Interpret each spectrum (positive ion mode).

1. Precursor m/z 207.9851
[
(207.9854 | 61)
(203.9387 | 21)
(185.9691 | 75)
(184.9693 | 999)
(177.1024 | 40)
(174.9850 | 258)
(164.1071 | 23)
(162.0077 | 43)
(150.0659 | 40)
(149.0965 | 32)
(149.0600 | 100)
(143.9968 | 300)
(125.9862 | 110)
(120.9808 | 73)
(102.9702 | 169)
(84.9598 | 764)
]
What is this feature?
Reads as inorganic or metal-containing ion. Confidence 0.80. RT = 252 s

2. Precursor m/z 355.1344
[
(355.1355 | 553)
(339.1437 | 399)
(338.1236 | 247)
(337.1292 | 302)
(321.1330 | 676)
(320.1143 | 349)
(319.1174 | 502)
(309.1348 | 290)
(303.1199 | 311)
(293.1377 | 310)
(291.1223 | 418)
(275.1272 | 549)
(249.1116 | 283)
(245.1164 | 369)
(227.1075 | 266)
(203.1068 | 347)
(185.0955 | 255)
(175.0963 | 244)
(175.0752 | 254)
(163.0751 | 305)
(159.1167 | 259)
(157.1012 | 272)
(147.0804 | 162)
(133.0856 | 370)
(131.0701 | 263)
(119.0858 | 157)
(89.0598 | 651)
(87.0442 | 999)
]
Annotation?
Reads as metal adduct ion. Confidence 0.53. RT = 252 s

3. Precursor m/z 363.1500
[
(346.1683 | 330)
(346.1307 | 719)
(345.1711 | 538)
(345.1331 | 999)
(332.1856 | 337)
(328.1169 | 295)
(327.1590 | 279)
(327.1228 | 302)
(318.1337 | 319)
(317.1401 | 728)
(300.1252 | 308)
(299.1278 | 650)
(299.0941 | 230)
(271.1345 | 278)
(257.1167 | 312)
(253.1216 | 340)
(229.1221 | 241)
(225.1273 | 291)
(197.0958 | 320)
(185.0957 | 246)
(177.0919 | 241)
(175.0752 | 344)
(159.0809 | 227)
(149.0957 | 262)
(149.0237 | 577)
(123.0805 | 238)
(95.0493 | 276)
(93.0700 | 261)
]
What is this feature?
Fragments with one fitting formula: 123.0805 C8H11O+, 95.0493 C6H7O+, 93.0700 C7H9+. RT = 255 s

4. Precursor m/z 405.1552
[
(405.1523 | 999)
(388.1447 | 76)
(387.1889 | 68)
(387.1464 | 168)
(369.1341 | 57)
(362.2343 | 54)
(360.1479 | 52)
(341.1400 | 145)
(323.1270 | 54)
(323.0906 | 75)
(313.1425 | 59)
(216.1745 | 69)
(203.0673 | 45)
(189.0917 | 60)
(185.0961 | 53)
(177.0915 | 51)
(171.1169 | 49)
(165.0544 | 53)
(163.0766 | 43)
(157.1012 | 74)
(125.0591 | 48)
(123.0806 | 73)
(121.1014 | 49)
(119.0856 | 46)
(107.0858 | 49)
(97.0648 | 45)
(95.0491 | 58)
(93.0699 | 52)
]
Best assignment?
Tentative composition C21H25O8+. This scan alone may not settle the call. Confidence 0.86. RT = 257 s.
Peaks: 93.0699 C7H9+; 95.0491 C6H7O+; 97.0648 C6H9O+; 107.0858 C8H11+; 119.0856 C9H11+; 121.1014 C9H13+; 123.0806 C8H11O+; 125.0591 C7H9O2+; 157.1012 C12H13+; 165.0544 C9H9O3+; 171.1169 C13H15+; 177.0915 C11H13O2+; 185.0961 C13H13O+; 189.0917 C12H13O2+; 313.1425 C19H21O4+ (C2H4O4 lost); 323.0906 C19H15O5+ (C2H10O3 lost); 323.1270 C20H19O4+ (CH6O4 lost); 341.1400 C20H21O5+ (CH2O2 + H2O lost); 369.1341 C21H21O6+ (2 H2O lost); 405.1523 C21H25O8+ precursor

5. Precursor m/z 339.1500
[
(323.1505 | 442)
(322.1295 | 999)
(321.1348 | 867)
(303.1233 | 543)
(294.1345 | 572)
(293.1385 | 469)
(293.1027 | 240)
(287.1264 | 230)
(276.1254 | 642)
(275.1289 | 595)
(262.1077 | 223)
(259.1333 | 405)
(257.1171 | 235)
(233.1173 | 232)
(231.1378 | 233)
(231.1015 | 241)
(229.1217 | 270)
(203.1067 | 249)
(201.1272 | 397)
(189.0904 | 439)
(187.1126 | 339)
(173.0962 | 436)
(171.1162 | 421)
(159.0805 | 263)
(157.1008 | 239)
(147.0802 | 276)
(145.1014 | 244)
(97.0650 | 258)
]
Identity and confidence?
Fragments with one fitting formula: 171.1162 C13H15+, 157.1008 C12H13+, 145.1014 C11H13+, 97.0650 C6H9O+. RT = 252 s

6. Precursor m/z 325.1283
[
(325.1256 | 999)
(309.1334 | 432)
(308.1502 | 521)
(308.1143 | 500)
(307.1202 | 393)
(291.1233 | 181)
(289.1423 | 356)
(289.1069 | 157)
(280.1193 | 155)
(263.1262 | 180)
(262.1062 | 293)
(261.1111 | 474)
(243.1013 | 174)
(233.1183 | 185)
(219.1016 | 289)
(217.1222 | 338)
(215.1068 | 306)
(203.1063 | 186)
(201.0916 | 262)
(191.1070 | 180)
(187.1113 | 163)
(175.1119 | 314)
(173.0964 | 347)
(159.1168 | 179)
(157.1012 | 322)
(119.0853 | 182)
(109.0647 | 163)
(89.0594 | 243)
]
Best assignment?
Reads as calcium adduct ion (CaC13H26O5Na+). Confidence 0.65. RT = 257 s

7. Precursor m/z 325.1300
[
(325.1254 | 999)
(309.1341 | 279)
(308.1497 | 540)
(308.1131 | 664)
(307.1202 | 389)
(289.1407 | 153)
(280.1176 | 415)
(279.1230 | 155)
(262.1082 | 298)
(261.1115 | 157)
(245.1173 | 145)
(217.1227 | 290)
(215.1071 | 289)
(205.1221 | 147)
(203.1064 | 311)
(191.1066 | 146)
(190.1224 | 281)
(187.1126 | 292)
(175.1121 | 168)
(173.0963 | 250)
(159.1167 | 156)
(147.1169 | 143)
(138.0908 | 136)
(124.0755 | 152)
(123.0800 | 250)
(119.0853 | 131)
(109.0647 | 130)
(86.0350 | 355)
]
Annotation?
Losses from the precursor: H2O to 307.1202. Fragments with one fitting formula: 159.1167 C12H15+, 147.1169 C11H15+, 119.0853 C9H11+. RT = 250 s

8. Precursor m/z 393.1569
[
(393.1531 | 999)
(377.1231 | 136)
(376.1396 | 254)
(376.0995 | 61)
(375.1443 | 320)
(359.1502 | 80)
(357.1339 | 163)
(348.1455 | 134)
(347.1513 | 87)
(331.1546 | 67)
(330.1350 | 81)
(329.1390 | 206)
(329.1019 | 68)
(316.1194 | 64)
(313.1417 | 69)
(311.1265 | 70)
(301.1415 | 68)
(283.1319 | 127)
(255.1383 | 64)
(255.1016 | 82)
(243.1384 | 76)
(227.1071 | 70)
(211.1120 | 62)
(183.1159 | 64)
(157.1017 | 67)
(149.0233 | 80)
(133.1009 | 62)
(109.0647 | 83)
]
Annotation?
Losses from the precursor: CH2O2 to 347.1513. Fragments with one fitting formula: 157.1017 C12H13+, 133.1009 C10H13+, 109.0647 C7H9O+. RT = 251 s

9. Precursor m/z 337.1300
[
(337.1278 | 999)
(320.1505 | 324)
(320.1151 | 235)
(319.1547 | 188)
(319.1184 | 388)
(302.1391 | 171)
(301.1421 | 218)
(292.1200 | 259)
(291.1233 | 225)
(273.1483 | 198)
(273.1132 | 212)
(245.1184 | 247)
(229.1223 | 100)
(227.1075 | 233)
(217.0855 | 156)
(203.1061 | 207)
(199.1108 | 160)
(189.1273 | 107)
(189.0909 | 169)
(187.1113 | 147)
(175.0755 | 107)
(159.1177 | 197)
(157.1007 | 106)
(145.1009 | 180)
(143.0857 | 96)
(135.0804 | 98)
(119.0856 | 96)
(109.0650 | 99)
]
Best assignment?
Reads as calcium adduct ion (CaC14H23N3O4+). This scan alone may not settle the call. Confidence 0.68. RT = 253 s

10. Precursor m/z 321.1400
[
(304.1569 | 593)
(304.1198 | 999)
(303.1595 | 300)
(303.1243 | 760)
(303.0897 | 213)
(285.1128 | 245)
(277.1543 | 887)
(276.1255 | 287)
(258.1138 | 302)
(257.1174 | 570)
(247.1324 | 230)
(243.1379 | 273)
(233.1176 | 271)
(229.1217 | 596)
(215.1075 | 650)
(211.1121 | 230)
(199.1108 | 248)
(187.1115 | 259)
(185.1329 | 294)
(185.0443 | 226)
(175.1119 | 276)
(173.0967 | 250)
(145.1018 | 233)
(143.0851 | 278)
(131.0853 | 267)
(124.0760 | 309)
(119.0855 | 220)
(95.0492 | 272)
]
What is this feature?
Fragments with one fitting formula: 143.0851 C11H11+, 131.0853 C10H11+, 124.0760 C7H10NO+, 119.0855 C9H11+, 95.0492 C6H7O+. RT = 254 s

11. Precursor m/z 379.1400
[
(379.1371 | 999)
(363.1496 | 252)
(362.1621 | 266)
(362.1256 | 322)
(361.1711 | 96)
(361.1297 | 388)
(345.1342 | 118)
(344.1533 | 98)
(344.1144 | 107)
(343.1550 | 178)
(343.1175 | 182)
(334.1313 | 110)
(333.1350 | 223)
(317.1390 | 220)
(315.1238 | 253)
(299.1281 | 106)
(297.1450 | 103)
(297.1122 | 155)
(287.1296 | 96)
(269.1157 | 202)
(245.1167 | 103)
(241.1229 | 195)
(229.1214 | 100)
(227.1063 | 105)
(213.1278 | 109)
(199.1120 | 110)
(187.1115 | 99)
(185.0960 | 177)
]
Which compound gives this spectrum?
Tentative composition C19H23O8+. This scan alone may not settle the call. Confidence 0.82. RT = 250 s.
Peaks: 185.0960 C13H13O+ (C6H10O7 lost); 187.1115 C13H15O+ (C6H8O7 lost); 199.1120 C14H15O+ (C5H8O7 lost); 213.1278 C15H17O+ (C4H6O7 lost); 227.1063 C15H15O2+ (C4H8O6 lost); 229.1214 C15H17O2+ (C4H6O6 lost); 241.1229 C16H17O2+ (C3H6O6 lost); 245.1167 C15H17O3+ (C4H6O5 lost); 297.1122 C18H17O4+ (CH6O4 lost); 299.1281 C18H19O4+ (CH4O4 lost); 315.1238 C18H19O5+ (CH2O2 + H2O lost); 317.1390 C18H21O5+ (CH2O3 lost); 333.1350 C18H21O6+ (CH2O2 lost); 343.1175 C19H19O6+ (2 H2O lost); 361.1297 C19H21O7+ (H2O lost); 379.1371 C19H23O8+ precursor

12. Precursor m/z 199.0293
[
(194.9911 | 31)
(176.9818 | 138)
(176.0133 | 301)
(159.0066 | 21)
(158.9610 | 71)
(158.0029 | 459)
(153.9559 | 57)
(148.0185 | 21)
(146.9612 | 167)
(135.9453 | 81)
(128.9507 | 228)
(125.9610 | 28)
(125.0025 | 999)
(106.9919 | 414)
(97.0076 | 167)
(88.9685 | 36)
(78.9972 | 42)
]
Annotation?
Reads as inorganic or metal-containing ion. This scan alone may not settle the call. Confidence 0.78. RT = 253 s

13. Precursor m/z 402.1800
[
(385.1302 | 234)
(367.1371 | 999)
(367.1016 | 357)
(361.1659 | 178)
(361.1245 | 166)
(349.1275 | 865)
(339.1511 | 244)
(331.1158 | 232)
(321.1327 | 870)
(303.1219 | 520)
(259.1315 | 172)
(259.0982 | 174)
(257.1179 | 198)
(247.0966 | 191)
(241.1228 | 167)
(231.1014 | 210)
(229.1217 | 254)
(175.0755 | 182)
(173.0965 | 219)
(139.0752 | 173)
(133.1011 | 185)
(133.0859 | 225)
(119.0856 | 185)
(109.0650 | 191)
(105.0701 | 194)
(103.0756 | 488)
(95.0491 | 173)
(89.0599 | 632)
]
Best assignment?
Reads as metal adduct ion. This scan alone may not settle the call. Confidence 0.82. RT = 252 s

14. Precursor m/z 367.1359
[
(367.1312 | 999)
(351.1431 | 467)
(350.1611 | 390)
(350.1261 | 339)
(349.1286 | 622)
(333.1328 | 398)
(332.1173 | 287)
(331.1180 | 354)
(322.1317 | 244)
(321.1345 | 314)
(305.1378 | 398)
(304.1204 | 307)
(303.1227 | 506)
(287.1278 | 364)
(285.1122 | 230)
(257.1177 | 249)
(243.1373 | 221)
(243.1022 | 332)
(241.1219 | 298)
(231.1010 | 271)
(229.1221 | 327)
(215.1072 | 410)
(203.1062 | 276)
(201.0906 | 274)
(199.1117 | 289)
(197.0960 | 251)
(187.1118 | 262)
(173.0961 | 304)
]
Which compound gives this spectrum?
No annotation. RT = 256 s

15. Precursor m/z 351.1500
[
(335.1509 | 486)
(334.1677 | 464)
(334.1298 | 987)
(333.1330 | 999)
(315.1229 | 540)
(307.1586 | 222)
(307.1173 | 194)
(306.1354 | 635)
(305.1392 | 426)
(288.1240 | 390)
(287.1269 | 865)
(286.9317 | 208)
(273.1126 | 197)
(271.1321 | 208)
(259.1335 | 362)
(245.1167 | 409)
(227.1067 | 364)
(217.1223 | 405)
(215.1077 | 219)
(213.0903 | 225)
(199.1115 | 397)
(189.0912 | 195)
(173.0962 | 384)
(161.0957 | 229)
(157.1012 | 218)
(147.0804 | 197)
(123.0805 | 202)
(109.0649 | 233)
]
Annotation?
Reads as calcium adduct ion (CaC14H31O5S+). Confidence 0.57. RT = 254 s

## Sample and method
Source given for the study: environmental samples
Instrument: Q Exactive
Preparation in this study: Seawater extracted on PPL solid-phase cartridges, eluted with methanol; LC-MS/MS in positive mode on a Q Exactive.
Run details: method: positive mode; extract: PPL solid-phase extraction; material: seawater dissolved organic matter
Dataset: Marine DOM Hawaii K-Bay Survey
Accession: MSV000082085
